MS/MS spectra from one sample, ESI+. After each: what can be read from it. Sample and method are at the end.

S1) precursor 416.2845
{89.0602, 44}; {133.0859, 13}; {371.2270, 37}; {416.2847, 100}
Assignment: C18H42NO9+; most likely C18H38O9 as [M+NH4]+. No structure assigned. Likely class: Organooxygen compounds. This scan alone may not settle the call. Estimated probability 0.78. Elutes at 4.8 min.
Candidates for C18H38O9 [M+NH4]+, with the chance of each: 0.30 3,6,9,12,15,18,21,24-octaoxahexacosan-1-ol, CCOCCOCCOCCOCCOCCOCCOCCOCCO; 0.70 other
Assigned peaks: 89.0602 C4H9O2+; 133.0859 C6H13O3+; 371.2270 C16H35O9+; 416.2847 precursor

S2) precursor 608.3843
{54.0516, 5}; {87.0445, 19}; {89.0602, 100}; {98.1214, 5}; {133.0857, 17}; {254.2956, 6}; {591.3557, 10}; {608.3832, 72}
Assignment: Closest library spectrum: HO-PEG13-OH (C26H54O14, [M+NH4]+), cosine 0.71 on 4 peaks; too weak to name it. Small ions: 89.0602 C4H9O2+, 87.0445 C4H7O2+. Elutes at 5.1 min.

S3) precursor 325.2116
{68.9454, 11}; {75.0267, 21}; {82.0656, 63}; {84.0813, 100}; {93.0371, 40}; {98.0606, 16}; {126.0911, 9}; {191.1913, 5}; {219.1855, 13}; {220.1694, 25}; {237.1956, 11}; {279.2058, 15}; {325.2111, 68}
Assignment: Small ions: 98.0606 C5H8NO+, 84.0813 C5H10N+, 82.0656 C5H8N+. Elutes at 5.6 min.

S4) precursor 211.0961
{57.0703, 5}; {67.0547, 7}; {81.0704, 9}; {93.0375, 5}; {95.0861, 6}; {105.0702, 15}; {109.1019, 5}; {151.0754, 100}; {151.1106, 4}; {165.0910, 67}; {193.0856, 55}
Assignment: [M+H]+ of C11H14O4; a weak lead is 3-(3,5-dimethoxyphenyl)propanoic acid, COc1cc(CCC(=O)O)cc(OC)c1 or something close to it. Likely class: Phenylpropanoic acids. Estimated probability 0.50. Elutes at 6.3 min.
Candidates for C11H14O4 [M+H]+, with the chance of each: 0.38 3-(3,5-dimethoxyphenyl)propanoic acid, COc1cc(CCC(=O)O)cc(OC)c1; 0.62 other
Assigned peaks: 57.0703 C4H9+; 67.0547 C5H7+; 81.0704 C6H9+; 95.0861 C7H11+; 105.0702 C8H9+; 109.1019 C8H13+; 151.0754 C9H11O2+; 165.0910 C10H13O2+; 193.0856 C11H13O3+

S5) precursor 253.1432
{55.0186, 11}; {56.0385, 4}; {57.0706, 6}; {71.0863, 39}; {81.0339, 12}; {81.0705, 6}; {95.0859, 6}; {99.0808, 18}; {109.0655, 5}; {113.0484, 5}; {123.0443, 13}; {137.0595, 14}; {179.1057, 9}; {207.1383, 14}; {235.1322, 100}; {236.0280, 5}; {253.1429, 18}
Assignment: C14H21O4+; most likely C14H20O4 as [M+H]+. No structure assigned. Estimated probability 0.96. Elutes at 7.8 min.
Assigned peaks: 55.0186 C3H3O+; 57.0706 C4H9+; 71.0863 C5H11+; 81.0339 C5H5O+; 81.0705 C6H9+; 95.0859 C7H11+; 99.0808 C6H11O+; 109.0655 C7H9O+; 123.0443 C7H7O2+; 137.0595 C8H9O2+; 207.1383 C13H19O2+; 253.1429 precursor

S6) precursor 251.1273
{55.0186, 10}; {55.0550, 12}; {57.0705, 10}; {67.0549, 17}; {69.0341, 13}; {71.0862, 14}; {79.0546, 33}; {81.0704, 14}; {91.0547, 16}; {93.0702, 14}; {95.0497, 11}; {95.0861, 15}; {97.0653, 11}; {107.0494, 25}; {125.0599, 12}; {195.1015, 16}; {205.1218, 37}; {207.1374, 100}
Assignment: Composition C14H19O4+; not identified further. Estimated probability 0.99. Elutes at 8.0 min.
Assigned peaks: 55.0186 C3H3O+; 55.0550 C4H7+; 57.0705 C4H9+; 67.0549 C5H7+; 69.0341 C4H5O+; 71.0862 C5H11+; 79.0546 C6H7+; 81.0704 C6H9+; 91.0547 C7H7+; 93.0702 C7H9+; 95.0497 C6H7O+; 95.0861 C7H11+; 97.0653 C6H9O+; 107.0494 C7H7O+; 125.0599 C7H9O2+; 195.1015 C11H15O3+

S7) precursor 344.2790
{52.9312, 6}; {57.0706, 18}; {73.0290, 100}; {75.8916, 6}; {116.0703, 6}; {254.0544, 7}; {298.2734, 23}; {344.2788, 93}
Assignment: Tentative composition C19H38NO4+. Estimated probability 0.74. Elutes at 8.2 min.
Assigned peaks: 57.0706 C4H9+; 73.0290 C3H5O2+; 116.0703 C5H10NO2+; 344.2788 precursor

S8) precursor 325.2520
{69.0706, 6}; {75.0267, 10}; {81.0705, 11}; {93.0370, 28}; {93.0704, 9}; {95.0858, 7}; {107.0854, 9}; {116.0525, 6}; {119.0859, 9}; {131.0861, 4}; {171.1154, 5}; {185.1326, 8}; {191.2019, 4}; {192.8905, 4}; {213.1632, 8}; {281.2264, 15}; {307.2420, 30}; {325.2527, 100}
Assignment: Tentative composition C23H33O+. Estimated probability 0.79. Elutes at 8.4 min.
Assigned peaks: 69.0706 C5H9+; 81.0705 C6H9+; 93.0704 C7H9+; 95.0858 C7H11+; 107.0854 C8H11+; 119.0859 C9H11+; 131.0861 C10H11+; 185.1326 C14H17+; 281.2264 C21H29+; 307.2420 C23H31+; 325.2527 precursor

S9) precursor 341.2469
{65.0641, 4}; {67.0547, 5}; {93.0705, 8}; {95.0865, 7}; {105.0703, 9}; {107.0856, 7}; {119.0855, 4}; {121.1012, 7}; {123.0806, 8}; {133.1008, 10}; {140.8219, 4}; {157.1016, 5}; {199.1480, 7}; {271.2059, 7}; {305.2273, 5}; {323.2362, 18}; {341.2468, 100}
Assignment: Composition C23H33O2+; not identified further. Likely class: Steroids and steroid derivatives. Estimated probability 0.99. Elutes at 8.6 min.
Candidates, with the chance of each: 0.21 C#CC1(C(C)=O)CCC2C3CCC4CC(=O)CCC4(C)C3CCC21C as [M+H]+; 0.04 CC1CC(=O)CC2CCC3C(CCC4(C)C3CCC4(O)C#CCO)C12C as [M+H-H2O]+; 0.04 Dimethisterone, CC#CC1(O)CCC2C3CC(C)C4=CC(=O)CCC4(C)C3CCC21C as [M+H]+; 0.03 C#CC1(O)CCC2(C)C(CCC3C2CCC2(C)C3CCC2(O)C#C)C1 as [M+H]+; 0.68 other
Assigned peaks: 67.0547 C5H7+; 93.0705 C7H9+; 95.0865 C7H11+; 105.0703 C8H9+; 107.0856 C8H11+; 119.0855 C9H11+; 121.1012 C9H13+; 123.0806 C8H11O+; 133.1008 C10H13+; 157.1016 C12H13+; 199.1480 C15H19+; 271.2059 C19H27O+; 305.2273 C23H29+; 341.2468 precursor

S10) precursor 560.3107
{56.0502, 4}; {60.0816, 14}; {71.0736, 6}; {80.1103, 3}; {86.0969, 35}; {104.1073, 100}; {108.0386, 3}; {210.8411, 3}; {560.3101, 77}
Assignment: Probably LPC 18:1, C26H52NO7P, as [M+K]+. Estimated probability 0.87. Elutes at 11.3 min.
Assigned peaks: 56.0502 C3H6N+; 60.0816 C3H10N+; 86.0969 C5H12N+; 104.1073 C5H14NO+; 560.3101 precursor

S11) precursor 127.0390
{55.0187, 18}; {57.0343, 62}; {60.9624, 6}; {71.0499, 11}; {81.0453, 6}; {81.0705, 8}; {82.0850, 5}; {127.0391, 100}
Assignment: Tentative composition C6H7O3+. Estimated probability 0.58. Elutes at 12.1 min.
Assigned peaks: 55.0187 C3H3O+; 57.0343 C3H5O+; 71.0499 C4H7O+; 127.0391 precursor

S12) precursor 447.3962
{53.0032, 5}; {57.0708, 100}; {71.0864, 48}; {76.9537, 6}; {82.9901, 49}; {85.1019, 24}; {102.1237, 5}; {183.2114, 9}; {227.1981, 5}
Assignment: C26H56O3P+; most likely C26H55O3P as [M+H]+. No structure assigned. Estimated probability 0.87. Elutes at 14.5 min.
Candidates for C26H55O3P [M+H]+, with the chance of each: 0.30 ditridecyl hydrogen phosphite, CCCCCCCCCCCCCOP(O)OCCCCCCCCCCCCC; 0.07 bis(11-methyldodecyl) hydrogen phosphite, CC(C)CCCCCCCCCCOP(O)OCCCCCCCCCCC(C)C; 0.04 octyl bis(3,5,5-trimethylhexyl) phosphite, CCCCCCCCOP(OCCC(C)CC(C)(C)C)OCCC(C)CC(C)(C)C; 0.04 decyl dioctyl phosphite, CCCCCCCCCCOP(OCCCCCCCC)OCCCCCCCC; 0.03 CC(C)CCCCCCCOP(OCCCCCC(C)C)OCCCCCC(C)C (in silico); 0.52 other
Assigned peaks: 57.0708 C4H9+; 71.0864 C5H11+; 82.9901 H4O3P+; 85.1019 C6H13+; 183.2114 C13H27+

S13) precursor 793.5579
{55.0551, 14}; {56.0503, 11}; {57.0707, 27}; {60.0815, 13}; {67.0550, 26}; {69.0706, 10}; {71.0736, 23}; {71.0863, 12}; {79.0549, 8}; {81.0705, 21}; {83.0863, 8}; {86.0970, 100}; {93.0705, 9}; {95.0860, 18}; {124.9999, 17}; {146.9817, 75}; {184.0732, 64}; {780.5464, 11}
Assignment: Small ions: 95.0860 C7H11+, 93.0705 C7H9+, 86.0970 C5H12N+, 83.0863 C6H11+, 81.0705 C6H9+, 79.0549 C6H7+, 71.0863 C5H11+, 69.0706 C5H9+, 67.0550 C5H7+, 60.0815 C3H10N+, 57.0707 C4H9+, 56.0503 C3H6N+, 55.0551 C4H7+. Elutes at 15.5 min.

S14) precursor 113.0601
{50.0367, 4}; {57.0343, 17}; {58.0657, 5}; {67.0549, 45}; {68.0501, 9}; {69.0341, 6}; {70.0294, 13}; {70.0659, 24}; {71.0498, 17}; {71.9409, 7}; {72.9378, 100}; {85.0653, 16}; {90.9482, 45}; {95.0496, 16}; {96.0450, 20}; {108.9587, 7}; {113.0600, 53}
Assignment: Mass differences fit H2O to 95.0496, CO to 85.0653, C2H2O to 71.0498, CH2O2 to 67.0549. Small ions: 95.0496 C6H7O+, 85.0653 C5H9O+, 71.0498 C4H7O+, 70.0294 C3H4NO+, 69.0341 C4H5O+, 68.0501 C4H6N+, 67.0549 C5H7+, 57.0343 C3H5O+. Elutes at 17.9 min.

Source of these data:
Organism or sample type: Mus musculus domesticus
Acquired on: Q Exactive
Sample: material: serum
Project: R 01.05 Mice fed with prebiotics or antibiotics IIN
Tags: Mice serum, antibiotics, prebiotics
MassIVE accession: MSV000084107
